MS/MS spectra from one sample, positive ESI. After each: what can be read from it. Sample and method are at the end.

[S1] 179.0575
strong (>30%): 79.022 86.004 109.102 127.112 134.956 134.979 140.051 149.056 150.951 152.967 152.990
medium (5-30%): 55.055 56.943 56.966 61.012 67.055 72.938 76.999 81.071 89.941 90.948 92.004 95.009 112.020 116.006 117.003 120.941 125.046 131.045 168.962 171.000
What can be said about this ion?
Fragments with one fitting formula: 67.055 C5H7+, 55.055 C4H7+. No confident formula. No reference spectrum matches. tR 0.9 min.

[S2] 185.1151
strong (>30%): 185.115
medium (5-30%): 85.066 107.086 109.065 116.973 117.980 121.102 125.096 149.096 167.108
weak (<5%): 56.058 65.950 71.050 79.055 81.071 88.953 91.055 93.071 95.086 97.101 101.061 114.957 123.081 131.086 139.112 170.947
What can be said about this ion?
Candidate ion formulas, none certain: C8H18NaO3+ 0.14. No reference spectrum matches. tR 1.0 min.

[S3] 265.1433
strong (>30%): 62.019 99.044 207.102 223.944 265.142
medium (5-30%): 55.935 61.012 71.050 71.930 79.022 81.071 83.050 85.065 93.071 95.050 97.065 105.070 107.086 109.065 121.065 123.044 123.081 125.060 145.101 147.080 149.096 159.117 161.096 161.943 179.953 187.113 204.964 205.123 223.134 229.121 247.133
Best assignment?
Losses from the precursor: C2H2O to 223.134, C2H4O2 to 205.123. Fragments with one fitting formula: 159.117 C12H15+, 107.086 C8H11+, 105.070 C8H9+, 95.050 C6H7O+, 93.071 C7H9+, 85.065 C5H9O+, 81.071 C6H9+, 71.050 C4H7O+. No confident formula. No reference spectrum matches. tR 1.7 min.

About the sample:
Species: Cerbera manghas
Acquired on: Q Exactive
Study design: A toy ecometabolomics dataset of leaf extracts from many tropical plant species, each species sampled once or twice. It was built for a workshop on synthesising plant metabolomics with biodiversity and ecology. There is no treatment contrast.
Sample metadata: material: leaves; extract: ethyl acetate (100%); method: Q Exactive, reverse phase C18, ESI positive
Study: sdiv ecometabolomics toydataset
Tags: ecometabolomics
